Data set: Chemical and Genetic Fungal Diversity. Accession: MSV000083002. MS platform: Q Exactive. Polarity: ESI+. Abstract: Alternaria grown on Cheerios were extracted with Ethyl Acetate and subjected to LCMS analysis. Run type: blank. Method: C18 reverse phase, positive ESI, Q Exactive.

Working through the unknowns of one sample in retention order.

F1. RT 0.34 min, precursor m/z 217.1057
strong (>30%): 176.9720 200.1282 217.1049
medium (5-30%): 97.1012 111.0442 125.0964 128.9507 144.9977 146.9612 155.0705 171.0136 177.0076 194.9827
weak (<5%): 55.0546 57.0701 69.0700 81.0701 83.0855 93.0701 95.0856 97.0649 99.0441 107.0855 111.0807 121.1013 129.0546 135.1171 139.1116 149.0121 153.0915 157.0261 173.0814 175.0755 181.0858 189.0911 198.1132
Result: Best ion formula, uncertain: C9H14N4NaO+. This spectrum alone may not be enough to confirm it.

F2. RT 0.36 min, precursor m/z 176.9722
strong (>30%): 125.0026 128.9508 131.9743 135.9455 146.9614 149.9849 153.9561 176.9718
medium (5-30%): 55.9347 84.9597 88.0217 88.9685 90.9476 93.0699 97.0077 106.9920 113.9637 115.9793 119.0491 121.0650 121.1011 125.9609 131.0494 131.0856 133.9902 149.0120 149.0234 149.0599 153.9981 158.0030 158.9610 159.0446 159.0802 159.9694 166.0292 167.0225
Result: Likely inorganic or metal-containing ion. Confidence 0.80.

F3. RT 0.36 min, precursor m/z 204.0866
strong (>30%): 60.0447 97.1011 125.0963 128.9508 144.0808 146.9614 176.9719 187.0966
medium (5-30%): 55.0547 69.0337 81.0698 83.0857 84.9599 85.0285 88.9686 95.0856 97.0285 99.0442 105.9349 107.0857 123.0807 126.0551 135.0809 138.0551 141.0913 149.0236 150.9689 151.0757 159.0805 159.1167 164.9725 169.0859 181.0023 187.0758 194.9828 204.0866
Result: Best ion formula, uncertain: C8H14NO5+.

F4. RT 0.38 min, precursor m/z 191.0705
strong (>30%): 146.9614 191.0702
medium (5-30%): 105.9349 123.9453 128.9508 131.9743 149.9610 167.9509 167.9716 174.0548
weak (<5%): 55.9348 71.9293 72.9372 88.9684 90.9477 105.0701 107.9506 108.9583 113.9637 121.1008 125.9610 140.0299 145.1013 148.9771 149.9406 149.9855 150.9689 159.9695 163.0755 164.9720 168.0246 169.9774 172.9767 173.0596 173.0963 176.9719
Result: Best ion formula, uncertain: C11H11O3+. A better scan would help confirm this.

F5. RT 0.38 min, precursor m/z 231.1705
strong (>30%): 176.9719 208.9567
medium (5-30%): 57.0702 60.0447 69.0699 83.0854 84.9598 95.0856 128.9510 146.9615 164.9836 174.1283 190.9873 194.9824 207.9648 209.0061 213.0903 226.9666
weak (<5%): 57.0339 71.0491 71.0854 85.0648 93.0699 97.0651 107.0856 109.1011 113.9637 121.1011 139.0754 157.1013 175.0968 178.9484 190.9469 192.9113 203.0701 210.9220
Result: Composition C11H23N2O3+; not identified further. A better scan would help confirm this. Much of the strong signal is not assigned to this ion.

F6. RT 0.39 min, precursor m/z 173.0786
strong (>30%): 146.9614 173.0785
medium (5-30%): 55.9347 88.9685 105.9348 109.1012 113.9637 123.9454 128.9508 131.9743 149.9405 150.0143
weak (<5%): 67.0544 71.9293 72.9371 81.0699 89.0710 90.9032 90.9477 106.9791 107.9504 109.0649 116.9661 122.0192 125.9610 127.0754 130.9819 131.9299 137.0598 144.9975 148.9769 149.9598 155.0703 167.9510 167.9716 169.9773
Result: Likely inorganic or metal-containing ion. A better scan would help confirm this. Confidence 0.78.

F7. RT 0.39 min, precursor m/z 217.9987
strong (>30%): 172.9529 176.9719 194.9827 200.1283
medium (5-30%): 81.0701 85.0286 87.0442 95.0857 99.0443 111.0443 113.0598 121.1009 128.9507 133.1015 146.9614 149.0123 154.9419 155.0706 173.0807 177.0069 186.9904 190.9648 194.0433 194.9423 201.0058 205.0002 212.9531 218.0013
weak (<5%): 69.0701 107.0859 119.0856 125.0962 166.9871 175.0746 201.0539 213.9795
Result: Likely inorganic or metal-containing ion. Confidence 0.80.

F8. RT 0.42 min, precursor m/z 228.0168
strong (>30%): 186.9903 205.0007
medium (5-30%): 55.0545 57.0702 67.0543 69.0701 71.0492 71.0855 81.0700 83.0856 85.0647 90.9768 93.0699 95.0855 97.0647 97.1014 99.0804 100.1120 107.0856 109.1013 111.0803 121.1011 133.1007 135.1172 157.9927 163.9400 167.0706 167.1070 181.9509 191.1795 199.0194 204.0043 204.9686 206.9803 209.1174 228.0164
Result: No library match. No formula scored well. Low-mass fragments fit 71.0492 C4H7O+, 67.0543 C5H7+.

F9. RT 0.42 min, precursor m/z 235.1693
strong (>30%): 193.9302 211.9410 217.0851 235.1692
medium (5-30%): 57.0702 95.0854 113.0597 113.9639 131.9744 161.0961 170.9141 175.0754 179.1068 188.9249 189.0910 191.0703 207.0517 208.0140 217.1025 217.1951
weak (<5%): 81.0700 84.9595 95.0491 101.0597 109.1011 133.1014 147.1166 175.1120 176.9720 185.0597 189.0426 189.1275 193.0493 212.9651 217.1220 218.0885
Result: Composition C15H23O2+; not identified further. A better scan would help confirm this.

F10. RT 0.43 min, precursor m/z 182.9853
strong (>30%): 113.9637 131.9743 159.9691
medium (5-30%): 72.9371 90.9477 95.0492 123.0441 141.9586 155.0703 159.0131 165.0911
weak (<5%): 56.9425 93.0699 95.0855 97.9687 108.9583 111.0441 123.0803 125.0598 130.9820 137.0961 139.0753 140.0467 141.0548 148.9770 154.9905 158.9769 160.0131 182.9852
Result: Likely inorganic or metal-containing ion. Confidence 0.80.

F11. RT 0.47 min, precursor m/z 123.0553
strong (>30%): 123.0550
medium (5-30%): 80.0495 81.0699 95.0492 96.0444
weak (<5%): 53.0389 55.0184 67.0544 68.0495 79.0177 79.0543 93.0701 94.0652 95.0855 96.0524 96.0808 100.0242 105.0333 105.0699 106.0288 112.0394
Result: Composition C6H7N2O+; not identified further.

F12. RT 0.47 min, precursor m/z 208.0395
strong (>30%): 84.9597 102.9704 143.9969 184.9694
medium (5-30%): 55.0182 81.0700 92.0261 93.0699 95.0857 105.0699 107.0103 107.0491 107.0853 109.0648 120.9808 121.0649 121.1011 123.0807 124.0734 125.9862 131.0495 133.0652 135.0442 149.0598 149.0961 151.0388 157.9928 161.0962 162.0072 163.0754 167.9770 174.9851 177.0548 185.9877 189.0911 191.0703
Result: Likely inorganic or metal-containing ion. A better scan would help confirm this. Confidence 0.78.

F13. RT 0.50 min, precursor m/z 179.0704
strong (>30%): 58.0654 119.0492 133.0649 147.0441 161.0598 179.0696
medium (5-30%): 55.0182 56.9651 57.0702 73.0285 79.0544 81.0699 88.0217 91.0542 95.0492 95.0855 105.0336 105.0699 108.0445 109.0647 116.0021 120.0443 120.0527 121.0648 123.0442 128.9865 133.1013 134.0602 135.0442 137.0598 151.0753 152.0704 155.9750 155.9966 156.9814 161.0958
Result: Ion C10H11O3+, likely [M+H]+ of C10H10O3; structure open. Confidence 0.84.
Peak assignments: 179.0696 precursor; 161.0598 C10H9O2+ (H2O lost); 151.0753 C9H11O2+ (CO lost); 147.0441 C9H7O2+ (CH4O lost); 137.0598 C8H9O2+ (C2H2O lost); 135.0442 C8H7O2+ (C2H4O lost); 133.0649 C9H9O+ (CH2O2 lost); 123.0442 C7H7O2+ (C3H4O lost); 121.0648 C8H9O+ (C2H2O2 lost); 119.0492 C8H7O+ (C2H4O2 lost); 109.0647 C7H9O+ (C3H2O2 lost); 105.0699 C8H9+ (C2H2O3 lost); 105.0336 C7H5O+ (C3H6O2 lost); 95.0855 C7H11+ (C3O3 lost); 95.0492 C6H7O+ (C4H4O2 lost); 91.0542 C7H7+ (C3H4O3 lost); 81.0699 C6H9+ (C4H2O3 lost); 79.0544 C6H7+ (C4H4O3 lost); 73.0285 C3H5O2+ (C7H6O lost); 55.0182 C3H3O+ (C7H8O2 lost)

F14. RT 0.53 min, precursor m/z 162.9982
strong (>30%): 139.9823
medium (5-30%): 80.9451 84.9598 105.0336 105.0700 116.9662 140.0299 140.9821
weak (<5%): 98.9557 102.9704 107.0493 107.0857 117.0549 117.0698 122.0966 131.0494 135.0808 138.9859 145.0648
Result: Likely inorganic or metal-containing ion. A better scan would help confirm this. Confidence 0.78.

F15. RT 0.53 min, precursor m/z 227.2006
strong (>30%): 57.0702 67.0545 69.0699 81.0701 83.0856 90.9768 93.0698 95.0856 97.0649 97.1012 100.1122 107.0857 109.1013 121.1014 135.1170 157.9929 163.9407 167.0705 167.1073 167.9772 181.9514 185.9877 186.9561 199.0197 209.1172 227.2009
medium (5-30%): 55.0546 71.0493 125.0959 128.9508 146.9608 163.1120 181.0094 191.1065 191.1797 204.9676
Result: Ion C14H27O2+, likely [M+H]+ of C14H26O2; structure open. Much of the strong signal is not assigned to this ion.

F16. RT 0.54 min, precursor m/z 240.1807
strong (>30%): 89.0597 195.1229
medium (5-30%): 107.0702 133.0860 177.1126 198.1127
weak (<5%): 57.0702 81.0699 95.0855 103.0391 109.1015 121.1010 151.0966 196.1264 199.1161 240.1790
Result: Likely 3,6,9,12-Tetraoxatetradecan-1-ol, CCOCCOCCOCCOCCO (C10H22O5, [M+NH4]+). Likely class: Organooxygen compounds. Confidence 0.72.
Peak assignments: 240.1790 precursor; 195.1229 C8H19O5+ (C2H7N lost); 177.1126 C8H17O4+ (C2H9NO lost); 151.0966 C6H15O4+ from *OCCOCCOCCO; 107.0702 C4H11O3+ from *OCCOCCO; 89.0597 C4H9O2+ (C6H17NO3 lost)
Ranked candidates for C10H22O5 [M+NH4]+: 3,6,9,12-Tetraoxatetradecan-1-ol, CCOCCOCCOCCOCCO 0.72; other 0.28
